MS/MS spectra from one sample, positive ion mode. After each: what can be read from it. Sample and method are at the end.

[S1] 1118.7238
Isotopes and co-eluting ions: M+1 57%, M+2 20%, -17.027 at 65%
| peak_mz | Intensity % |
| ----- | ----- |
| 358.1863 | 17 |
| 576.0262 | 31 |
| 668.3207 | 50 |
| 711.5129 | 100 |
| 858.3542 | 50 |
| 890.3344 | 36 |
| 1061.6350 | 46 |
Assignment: Best ion formula, uncertain: C60H96N9O11+. Another ion of the same compound would help confirm this. RT = 19.5 min Energy setting: 35.

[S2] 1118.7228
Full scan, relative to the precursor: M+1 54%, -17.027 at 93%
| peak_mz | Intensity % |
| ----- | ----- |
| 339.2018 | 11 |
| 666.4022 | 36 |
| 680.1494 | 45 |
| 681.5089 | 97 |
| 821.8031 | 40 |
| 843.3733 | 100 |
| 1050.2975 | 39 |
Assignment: Best ion formula, uncertain: C60H96N9O11+. Another ion of the same compound would help confirm this. Much of the strong signal is not assigned to this ion. RT = 18.5 min Energy setting: 35.

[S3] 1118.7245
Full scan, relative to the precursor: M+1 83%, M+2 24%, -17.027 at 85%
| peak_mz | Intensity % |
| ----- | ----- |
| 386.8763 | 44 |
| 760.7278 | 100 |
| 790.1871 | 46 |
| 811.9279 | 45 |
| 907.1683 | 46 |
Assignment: Best ion formula, uncertain: C60H96N9O11+. Another ion of the same compound would help confirm this. Much of the strong signal is not assigned to this ion. RT = 18.6 min Energy setting: 35.

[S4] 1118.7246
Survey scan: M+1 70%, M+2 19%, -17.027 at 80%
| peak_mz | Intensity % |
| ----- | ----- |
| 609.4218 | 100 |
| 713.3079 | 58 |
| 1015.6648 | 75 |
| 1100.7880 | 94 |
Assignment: Best ion formula, uncertain: C60H96N9O11+. Another ion of the same compound would help confirm this. Much of the strong signal is not assigned to this ion. RT = 18.3 min Energy setting: 35.

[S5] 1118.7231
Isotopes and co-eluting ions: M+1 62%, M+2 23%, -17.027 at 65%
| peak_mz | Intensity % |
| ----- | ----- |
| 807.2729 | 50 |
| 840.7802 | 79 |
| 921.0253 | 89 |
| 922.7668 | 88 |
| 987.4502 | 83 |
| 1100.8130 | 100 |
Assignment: Best ion formula, uncertain: C60H96N9O11+. Another ion of the same compound would help confirm this. Much of the strong signal is not assigned to this ion. RT = 19.3 min Energy setting: 35.

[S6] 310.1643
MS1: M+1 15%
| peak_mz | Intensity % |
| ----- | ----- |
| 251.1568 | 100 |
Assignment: Best ion formula, uncertain: C16H24NO5+. A better scan would help confirm this. Much of the strong signal is not assigned to this ion. RT = 19.3 min Energy setting: 35.

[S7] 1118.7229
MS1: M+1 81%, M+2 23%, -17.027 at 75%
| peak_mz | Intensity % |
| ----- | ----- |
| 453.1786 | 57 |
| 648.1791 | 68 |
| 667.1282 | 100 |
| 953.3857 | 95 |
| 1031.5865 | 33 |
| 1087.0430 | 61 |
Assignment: Best ion formula, uncertain: C60H96N9O11+. Another ion of the same compound would help confirm this. Much of the strong signal is not assigned to this ion. RT = 19.6 min Energy setting: 35.

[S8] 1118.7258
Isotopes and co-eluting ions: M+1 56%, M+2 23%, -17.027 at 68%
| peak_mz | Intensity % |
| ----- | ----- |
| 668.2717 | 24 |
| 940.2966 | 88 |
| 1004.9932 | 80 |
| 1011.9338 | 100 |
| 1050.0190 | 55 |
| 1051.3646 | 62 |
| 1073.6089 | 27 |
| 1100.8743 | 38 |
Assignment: Best ion formula, uncertain: C60H96N9O11+. Another ion of the same compound would help confirm this. Much of the strong signal is not assigned to this ion. RT = 19.4 min Energy setting: 35.

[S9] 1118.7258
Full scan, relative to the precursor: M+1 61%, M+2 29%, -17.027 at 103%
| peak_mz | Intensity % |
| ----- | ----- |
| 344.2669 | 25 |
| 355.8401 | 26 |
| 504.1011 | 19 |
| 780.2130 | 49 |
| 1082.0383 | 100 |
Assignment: Best ion formula, uncertain: C60H96N9O11+. Another ion of the same compound would help confirm this. Much of the strong signal is not assigned to this ion. RT = 18.5 min Energy setting: 35.

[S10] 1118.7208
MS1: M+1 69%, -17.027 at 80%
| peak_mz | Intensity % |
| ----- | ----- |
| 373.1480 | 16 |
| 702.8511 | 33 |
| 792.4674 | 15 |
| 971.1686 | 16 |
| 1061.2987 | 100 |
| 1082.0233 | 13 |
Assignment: Best ion formula, uncertain: C60H96N9O11+. Another ion of the same compound would help confirm this. Much of the strong signal is not assigned to this ion. RT = 18.2 min Energy setting: 35.

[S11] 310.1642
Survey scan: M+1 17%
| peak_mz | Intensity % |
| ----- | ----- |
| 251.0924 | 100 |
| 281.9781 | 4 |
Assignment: Losses from the precursor: C3H9N to 251.0924. Tentatively Sinapine, COc1cc(C=CC(=O)OCC[N+](C)(C)C)cc(OC)c1O (C16H24NO5, [M]+). RT = 19.5 min Energy setting: 35.
Candidates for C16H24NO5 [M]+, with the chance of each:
  Sinapine, COc1cc(C=CC(=O)OCC[N+](C)(C)C)cc(OC)c1O (60%)
  COc1cc(C=CC(=O)OCC[N+](C)(C)C)c(OC)cc1O (20%)
  not listed (20%)

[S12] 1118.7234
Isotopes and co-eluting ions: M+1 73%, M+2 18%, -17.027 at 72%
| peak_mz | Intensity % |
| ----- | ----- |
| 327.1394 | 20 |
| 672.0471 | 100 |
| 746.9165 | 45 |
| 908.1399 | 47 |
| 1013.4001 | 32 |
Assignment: Best ion formula, uncertain: C60H96N9O11+. Another ion of the same compound would help confirm this. Much of the strong signal is not assigned to this ion. RT = 19.6 min Energy setting: 35.

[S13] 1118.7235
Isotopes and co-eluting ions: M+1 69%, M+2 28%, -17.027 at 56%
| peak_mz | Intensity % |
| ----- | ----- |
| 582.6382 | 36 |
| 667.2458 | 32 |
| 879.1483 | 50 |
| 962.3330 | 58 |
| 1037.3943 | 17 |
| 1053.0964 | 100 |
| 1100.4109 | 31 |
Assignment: Best ion formula, uncertain: C60H96N9O11+. Another ion of the same compound would help confirm this. Much of the strong signal is not assigned to this ion. RT = 18.8 min Energy setting: 35.

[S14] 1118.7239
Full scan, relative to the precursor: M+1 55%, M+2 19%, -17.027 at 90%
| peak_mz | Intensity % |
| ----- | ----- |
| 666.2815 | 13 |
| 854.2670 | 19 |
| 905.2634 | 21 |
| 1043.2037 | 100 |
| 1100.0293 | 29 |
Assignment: Best ion formula, uncertain: C60H96N9O11+. Another ion of the same compound would help confirm this. Much of the strong signal is not assigned to this ion. RT = 18.6 min Energy setting: 35.

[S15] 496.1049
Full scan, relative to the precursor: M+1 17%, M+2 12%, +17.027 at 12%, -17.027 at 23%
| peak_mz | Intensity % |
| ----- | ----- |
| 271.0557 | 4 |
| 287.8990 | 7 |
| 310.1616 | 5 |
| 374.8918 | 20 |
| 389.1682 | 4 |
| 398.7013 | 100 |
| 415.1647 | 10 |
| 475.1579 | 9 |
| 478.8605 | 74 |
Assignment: Likely inorganic or metal-containing ion. RT = 18.8 min Energy setting: 35.

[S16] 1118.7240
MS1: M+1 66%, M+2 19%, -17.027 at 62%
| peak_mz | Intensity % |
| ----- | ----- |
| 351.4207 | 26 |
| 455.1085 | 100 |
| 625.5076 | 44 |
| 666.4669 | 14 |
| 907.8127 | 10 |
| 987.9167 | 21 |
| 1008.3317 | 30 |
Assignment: Best ion formula, uncertain: C60H96N9O11+. Another ion of the same compound would help confirm this. RT = 19.5 min Energy setting: 35.

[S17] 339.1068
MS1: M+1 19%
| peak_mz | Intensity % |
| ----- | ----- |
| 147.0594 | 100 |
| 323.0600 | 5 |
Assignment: Likely siloxane background ion. A better scan would help confirm this. RT = 18.4 min Energy setting: 35.

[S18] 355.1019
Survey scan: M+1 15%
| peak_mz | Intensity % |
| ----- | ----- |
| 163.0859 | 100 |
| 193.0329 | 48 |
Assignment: The ion is C16H19O9+. A better scan would help confirm this. Much of the strong signal is not assigned to this ion. RT = 18.4 min Energy setting: 35.

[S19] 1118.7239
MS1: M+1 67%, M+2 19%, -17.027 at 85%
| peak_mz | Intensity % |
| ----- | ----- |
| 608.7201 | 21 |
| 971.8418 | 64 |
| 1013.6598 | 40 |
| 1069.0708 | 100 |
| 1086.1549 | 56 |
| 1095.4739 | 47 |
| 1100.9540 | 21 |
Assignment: Best ion formula, uncertain: C60H96N9O11+. Another ion of the same compound would help confirm this. Much of the strong signal is not assigned to this ion. RT = 18.8 min Energy setting: 35.

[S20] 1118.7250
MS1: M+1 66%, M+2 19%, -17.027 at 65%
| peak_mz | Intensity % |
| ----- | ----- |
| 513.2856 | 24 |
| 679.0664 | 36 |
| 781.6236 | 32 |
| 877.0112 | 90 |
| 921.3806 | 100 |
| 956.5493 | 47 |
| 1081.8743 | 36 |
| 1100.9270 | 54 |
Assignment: Best ion formula, uncertain: C60H96N9O11+. Another ion of the same compound would help confirm this. Much of the strong signal is not assigned to this ion. RT = 18.3 min Energy setting: 35.

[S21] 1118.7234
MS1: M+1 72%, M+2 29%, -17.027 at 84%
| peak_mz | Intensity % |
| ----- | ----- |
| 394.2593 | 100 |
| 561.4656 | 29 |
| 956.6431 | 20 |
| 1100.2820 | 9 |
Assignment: Best ion formula, uncertain: C60H96N9O11+. Another ion of the same compound would help confirm this. RT = 19.4 min Energy setting: 35.

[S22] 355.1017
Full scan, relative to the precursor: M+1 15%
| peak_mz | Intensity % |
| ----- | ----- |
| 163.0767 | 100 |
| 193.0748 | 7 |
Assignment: [M+H]+ of C16H18O9; probably Chlorogenic Acid, O=C(C=Cc1ccc(O)c(O)c1)OC1CC(O)(C(=O)O)CC(O)C1O or a near isomer. A better scan would help confirm this. RT = 18.3 min Energy setting: 35.
Candidates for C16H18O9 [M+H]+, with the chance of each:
  Chlorogenic Acid, O=C(C=Cc1ccc(O)c(O)c1)OC1CC(O)(C(=O)O)CC(O)C1O (43%)
  Cryptochlorogenic acid, O=C(C=Cc1ccc(O)c(O)c1)OC1C(O)CC(O)(C(=O)O)CC1O (10%)
  1-Caffeoylquinic acid, O=C(C=Cc1ccc(O)c(O)c1)OC1(C(=O)O)CC(O)C(O)C(O)C1 (8%)
  O=C(C=Cc1ccc(O)c(O)c1)OC1CC(O)C(C(=O)O)C(O)C1O (3%)
  O=C(C=Cc1ccc(O)c(O)c1)OC(=O)C1(O)CC(O)C(O)C(O)C1 (3%)
  not listed (33%)

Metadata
Organism listed for the study: Brassica oleracea var. capitata
Instrument: LTQ-FT (Thermo Fisher Scientific)
Sample metadata: cultivar: Kanroku; tissue: leaf; organism: Brassica oleracea var. capitata
Study: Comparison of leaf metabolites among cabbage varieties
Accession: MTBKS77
